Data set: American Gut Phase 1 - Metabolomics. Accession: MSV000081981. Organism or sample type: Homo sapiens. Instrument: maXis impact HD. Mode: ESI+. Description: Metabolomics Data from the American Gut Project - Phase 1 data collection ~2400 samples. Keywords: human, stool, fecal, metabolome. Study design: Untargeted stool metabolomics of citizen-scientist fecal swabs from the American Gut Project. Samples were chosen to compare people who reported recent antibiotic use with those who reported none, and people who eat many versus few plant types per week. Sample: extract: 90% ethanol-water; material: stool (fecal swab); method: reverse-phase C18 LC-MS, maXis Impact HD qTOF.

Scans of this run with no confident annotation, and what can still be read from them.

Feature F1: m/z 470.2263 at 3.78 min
strong (>30%): 345.1447 [C23H21O3+] 470.2276 [precursor]
medium (5-30%): 89.0593 120.0784 124.0783 133.0838 156.0745 [C6H10N3O2+] 163.1513 166.0875 180.0994 [C10H14NO2+] 185.1078 213.1655 227.1120 227.1893 241.8144 266.1807 305.1524 [C21H21O2+] 346.1507 402.7539 407.1931 [C24H27N2O4+ (CH5NO2 lost)] 437.3043 468.3124
ID: Tentative composition C25H32N3O6+. This ion alone may not settle the call.

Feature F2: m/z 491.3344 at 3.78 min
strong (>30%): 89.0582 102.0648 103.0383 [C4H7O3+] 124.0823 133.0857 155.0967 177.1110 199.1257 437.3051 [C29H41O3+ (3 H2O lost)] 455.3141 [C29H43O4+ (2 H2O lost)]
medium (5-30%): 134.0906 173.1319 [C13H17+] 191.1413 [C13H19O+] 210.1151 221.1366 239.1176 263.1602 [C16H23O3+] 396.3296 419.2870 438.3110 473.3173 491.3365 [precursor]
ID: Tentative composition C29H47O6+.

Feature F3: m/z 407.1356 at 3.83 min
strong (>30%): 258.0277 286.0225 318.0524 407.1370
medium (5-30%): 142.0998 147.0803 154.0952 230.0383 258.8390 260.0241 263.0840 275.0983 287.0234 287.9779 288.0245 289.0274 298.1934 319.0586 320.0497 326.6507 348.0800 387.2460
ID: Tentative composition C20H24ClN2O5+.

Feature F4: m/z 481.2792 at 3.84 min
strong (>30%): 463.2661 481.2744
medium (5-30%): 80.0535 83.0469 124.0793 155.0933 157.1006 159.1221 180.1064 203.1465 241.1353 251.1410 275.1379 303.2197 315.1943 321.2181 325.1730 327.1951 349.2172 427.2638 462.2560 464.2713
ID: Tentative composition C26H41O8+. A better scan would help confirm this.

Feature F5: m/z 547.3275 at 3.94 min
strong (>30%): 298.1666 422.2419 547.3247 [precursor]
medium (5-30%): 126.0894 133.0850 168.1040 180.1004 [C10H14NO2+] 198.1146 213.1385 [C14H17N2+] 225.1388 236.1495 255.1475 [C16H19N2O+] 271.1436 [C16H19N2O2+] 272.1499 273.1559 297.1591 299.1706 420.2255 423.2510 [C27H35O4+] 529.2383 532.1836 545.3057
ID: Tentative composition C32H43N4O4+. A better scan would help confirm this.

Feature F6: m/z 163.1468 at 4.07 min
strong (>30%): 163.1474 [precursor]
medium (5-30%): 79.0536 [C6H7+ (C6H12 lost)] 93.0686 [C7H9+ (C5H10 lost)] 95.0840 [C7H11+ (C5H8 lost)] 107.0827 121.1003 [C9H13+ (C3H6 lost)] 135.1142
weak (<5%): 81.0678 83.0833 85.1003 [C6H13+ (C6H6 lost)] 121.0199 122.1049 126.9620 131.0853 133.1013 [C10H13+ (C2H6 lost)] 158.0602
ID: Tentative composition C12H19+. Possibly formed in the source.

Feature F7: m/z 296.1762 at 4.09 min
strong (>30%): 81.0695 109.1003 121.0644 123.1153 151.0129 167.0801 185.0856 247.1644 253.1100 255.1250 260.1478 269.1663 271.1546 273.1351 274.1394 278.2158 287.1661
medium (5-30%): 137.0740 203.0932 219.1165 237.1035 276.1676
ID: Mass differences fit HF to 276.1676, C3H9N to 237.1035. Small ions: 109.1003 C8H13+, 81.0695 C6H9+. Formula: undetermined. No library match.

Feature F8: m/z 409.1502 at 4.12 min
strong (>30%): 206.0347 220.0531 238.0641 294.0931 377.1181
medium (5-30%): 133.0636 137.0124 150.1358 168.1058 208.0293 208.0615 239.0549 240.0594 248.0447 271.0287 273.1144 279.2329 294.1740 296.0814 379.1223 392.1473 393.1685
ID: The ion is C20H26ClN2O5+.
